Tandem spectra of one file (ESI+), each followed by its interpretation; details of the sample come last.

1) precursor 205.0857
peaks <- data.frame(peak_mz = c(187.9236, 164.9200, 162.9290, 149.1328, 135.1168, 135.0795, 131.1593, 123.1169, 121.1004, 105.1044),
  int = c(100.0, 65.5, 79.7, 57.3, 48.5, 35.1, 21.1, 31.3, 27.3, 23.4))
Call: Ion formula probably C12H13O3+. This spectrum alone may not be enough to confirm it. Eluted at 24.6 min.

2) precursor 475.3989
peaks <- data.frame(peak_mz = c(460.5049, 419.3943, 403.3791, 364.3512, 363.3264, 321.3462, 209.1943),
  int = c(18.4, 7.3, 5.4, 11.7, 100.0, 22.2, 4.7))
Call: Formula candidates: C27H55O6+ (score 0.31, explains 34%). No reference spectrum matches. Eluted at 23.2 min.

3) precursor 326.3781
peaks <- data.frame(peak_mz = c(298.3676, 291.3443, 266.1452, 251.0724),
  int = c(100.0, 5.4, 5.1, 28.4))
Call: Ion formula probably C22H48N+. Much of the strong signal is not assigned to this ion. Eluted at 21.9 min.

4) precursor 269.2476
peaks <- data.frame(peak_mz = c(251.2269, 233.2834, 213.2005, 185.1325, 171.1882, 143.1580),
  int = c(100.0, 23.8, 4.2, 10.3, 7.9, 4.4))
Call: Ion formula probably C17H33O2+. This scan alone may not settle the call. Much of the strong signal is not assigned to this ion. Eluted at 25.8 min.

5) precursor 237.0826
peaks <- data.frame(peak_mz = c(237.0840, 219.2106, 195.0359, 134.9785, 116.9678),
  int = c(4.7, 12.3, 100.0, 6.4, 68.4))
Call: Reads as calcium adduct ion (CaC8H21O3S+). Estimated probability 0.93. Eluted at 21.6 min.

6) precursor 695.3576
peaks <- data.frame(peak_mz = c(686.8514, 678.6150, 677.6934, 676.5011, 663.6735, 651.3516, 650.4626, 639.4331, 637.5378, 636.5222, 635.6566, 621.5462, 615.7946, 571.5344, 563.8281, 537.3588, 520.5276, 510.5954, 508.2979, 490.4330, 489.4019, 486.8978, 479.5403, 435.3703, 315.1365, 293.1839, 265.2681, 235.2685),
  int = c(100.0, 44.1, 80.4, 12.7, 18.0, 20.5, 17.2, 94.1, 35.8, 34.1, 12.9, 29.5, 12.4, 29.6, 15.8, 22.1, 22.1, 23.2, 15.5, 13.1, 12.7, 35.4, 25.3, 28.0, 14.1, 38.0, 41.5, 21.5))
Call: Ion formula probably C35H57N2O8P2+. Another ion of the same compound would help confirm this. Much of the strong signal is not assigned to this ion. Eluted at 23.3 min.

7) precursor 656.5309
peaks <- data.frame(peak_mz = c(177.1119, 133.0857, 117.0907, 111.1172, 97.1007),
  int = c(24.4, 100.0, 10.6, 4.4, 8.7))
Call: [M+NH4]+ of C34H70O10; a weak lead is CCCCCCCCCCCCCCCCOCCOCCOCCOCCOCCOCCOCCOCCOCCO or something close to it. Likely class: Organooxygen compounds. Estimated probability 0.52. Eluted at 27.3 min.
Annotated peaks: 97.1007 C7H13+; 111.1172 C8H15+; 117.0907 C6H13O2+
Possible structures for C34H70O10 [M+NH4]+ (probability): 37% CCCCCCCCCCCCCCCCOCCOCCOCCOCCOCCOCCOCCOCCOCCO; 63% not listed

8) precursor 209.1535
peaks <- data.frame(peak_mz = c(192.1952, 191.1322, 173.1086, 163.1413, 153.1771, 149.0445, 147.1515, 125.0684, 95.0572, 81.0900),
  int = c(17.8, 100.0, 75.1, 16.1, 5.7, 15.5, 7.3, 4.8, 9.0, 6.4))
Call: The ion is C13H21O2+. This scan alone may not settle the call. Much of the strong signal is not assigned to this ion. Eluted at 26.9 min.

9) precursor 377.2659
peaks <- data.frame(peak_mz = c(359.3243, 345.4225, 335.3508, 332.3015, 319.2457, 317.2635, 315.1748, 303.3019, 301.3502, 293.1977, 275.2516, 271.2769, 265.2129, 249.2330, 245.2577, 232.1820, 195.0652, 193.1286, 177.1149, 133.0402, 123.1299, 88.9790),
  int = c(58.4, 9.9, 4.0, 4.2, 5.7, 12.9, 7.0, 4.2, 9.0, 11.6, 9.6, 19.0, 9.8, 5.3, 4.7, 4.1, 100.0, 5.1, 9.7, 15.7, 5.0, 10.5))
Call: Ion formula probably C21H38NaO4+. Eluted at 22.5 min.

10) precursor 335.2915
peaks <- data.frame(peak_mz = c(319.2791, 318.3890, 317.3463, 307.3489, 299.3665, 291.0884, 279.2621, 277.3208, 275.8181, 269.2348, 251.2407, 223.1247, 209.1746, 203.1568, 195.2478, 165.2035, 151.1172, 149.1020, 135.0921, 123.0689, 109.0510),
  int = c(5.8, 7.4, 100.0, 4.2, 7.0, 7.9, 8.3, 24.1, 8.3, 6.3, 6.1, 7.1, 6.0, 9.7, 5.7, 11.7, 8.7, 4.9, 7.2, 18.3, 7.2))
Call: Ion formula probably C20H40NaO2+. This scan alone may not settle the call. Much of the strong signal is not assigned to this ion. Eluted at 26.5 min.

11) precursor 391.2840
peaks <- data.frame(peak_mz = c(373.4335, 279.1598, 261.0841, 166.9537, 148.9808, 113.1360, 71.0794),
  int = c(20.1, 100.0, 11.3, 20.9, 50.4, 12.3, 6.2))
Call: C24H39O4+; most likely C24H38O4 as [M+H]+. No structure assigned. Much of the strong signal is not assigned to this ion. Eluted at 21.5 min.

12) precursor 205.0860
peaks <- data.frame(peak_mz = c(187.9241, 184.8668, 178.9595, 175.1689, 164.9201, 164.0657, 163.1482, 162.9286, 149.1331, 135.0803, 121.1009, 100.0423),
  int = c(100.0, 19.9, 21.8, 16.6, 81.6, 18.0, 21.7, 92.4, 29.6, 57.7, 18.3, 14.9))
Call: Likely inorganic or metal-containing ion. This scan alone may not settle the call. Estimated probability 0.78. Eluted at 21.8 min.

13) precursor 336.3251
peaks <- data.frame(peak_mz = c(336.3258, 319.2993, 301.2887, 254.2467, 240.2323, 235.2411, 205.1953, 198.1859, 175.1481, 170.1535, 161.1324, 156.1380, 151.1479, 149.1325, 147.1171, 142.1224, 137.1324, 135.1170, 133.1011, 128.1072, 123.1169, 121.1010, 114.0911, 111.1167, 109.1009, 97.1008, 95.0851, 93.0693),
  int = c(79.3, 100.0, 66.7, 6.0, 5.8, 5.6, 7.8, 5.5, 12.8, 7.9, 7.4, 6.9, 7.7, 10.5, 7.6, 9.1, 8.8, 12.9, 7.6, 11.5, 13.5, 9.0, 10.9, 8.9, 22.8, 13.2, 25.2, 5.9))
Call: The ion is C22H42NO+. Estimated probability 0.99. Eluted at 25.0 min.
Annotated peaks: 93.0693 C7H9+; 95.0851 C7H11+; 97.1008 C7H13+; 109.1009 C8H13+; 111.1167 C8H15+; 114.0911 C6H12NO+; 121.1010 C9H13+; 123.1169 C9H15+; 128.1072 C7H14NO+; 133.1011 C10H13+; 135.1170 C10H15+; 137.1324 C10H17+; 142.1224 C8H16NO+; 147.1171 C11H15+; 149.1325 C11H17+; 151.1479 C11H19+; 156.1380 C9H18NO+; 161.1324 C12H17+; 170.1535 C10H20NO+; 175.1481 C13H19+; 198.1859 C12H24NO+; 205.1953 C15H25+; 235.2411 C17H31+; 240.2323 C15H30NO+ (loss of C7H12); 254.2467 C16H32NO+ (loss of C6H10); 301.2887 C22H37+ (loss of H2O + NH3); 319.2993 C22H39O+ (loss of NH3); 336.3258 precursor

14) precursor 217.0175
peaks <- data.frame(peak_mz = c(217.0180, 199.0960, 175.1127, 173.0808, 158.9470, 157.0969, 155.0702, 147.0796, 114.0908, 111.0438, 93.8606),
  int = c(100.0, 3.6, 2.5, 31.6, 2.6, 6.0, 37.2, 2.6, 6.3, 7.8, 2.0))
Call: Formula: undetermined. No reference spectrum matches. Eluted at 26.4 min.

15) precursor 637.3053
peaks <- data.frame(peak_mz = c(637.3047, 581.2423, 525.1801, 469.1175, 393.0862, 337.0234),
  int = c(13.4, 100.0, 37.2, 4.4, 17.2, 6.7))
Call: Precursor loses C4H8 to 581.2423. Formula candidates: C29H49O15+ (score 0.88, explains 96%). The first would be C29H48O15 as [M+H]+. If C29H49O15+: assigned ions: 581.2423 C25H41O15+, 525.1801 C21H33O15+, 469.1175 C17H25O15+, 393.0862 C11H21O15+, 337.0234 C7H13O15+. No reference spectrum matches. Eluted at 24.3 min.

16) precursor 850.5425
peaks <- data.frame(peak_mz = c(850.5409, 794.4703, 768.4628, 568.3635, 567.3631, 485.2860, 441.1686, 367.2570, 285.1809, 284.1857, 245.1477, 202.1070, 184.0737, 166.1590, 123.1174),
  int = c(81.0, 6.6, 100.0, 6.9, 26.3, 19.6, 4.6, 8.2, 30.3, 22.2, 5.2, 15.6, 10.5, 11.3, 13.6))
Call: By mass alone: 166.1590 C11H20N+, 123.1174 C9H15+. Formula: undetermined. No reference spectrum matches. Eluted at 22.5 min.

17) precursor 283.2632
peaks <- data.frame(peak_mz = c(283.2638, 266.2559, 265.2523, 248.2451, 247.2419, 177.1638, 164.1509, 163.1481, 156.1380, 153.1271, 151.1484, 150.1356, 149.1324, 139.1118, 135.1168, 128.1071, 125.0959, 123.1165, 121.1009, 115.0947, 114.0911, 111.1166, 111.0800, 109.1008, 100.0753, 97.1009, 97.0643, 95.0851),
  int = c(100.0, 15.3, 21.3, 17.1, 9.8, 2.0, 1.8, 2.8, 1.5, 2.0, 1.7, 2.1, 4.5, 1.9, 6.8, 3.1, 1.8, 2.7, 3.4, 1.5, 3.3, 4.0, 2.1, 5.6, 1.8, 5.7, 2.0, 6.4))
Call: C18H35O2+; most likely C18H34O2 as [M+H]+. No structure assigned. Estimated probability 0.75. Eluted at 24.8 min.
Annotated peaks: 95.0851 C7H11+; 97.0643 C6H9O+; 97.1009 C7H13+; 109.1008 C8H13+; 111.0800 C7H11O+; 111.1166 C8H15+; 121.1009 C9H13+; 123.1165 C9H15+; 125.0959 C8H13O+; 135.1168 C10H15+; 139.1118 C9H15O+; 149.1324 C11H17+; 151.1484 C11H19+; 153.1271 C10H17O+; 247.2419 C18H31+ (loss of 2 H2O); 265.2523 C18H33O+ (loss of H2O); 283.2638 precursor

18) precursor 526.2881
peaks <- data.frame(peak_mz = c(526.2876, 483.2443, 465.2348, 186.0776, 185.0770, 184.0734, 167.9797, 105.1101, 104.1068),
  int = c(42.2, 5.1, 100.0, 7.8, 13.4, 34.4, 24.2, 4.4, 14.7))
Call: By mass alone: 104.1068 C5H14NO+. Formula candidates: C27H41N3NaO6+ (score 0.10, explains 87%). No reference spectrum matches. Eluted at 25.0 min.

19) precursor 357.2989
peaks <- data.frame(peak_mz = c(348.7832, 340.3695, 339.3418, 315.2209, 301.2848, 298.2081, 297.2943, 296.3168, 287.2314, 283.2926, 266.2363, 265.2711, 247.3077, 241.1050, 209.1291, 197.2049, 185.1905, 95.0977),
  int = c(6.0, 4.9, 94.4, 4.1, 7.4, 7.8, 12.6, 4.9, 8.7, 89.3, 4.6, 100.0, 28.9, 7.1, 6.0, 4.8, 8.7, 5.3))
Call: The ion is C21H41O4+. This scan alone may not settle the call. Much of the strong signal is not assigned to this ion. Eluted at 26.4 min.

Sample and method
Species: Homo sapiens
Instrument: LTQ Orbitrap Velos
Time: 48 h
Treatment: icMERS-CoV infection
Material: primary lung fibroblasts
Method: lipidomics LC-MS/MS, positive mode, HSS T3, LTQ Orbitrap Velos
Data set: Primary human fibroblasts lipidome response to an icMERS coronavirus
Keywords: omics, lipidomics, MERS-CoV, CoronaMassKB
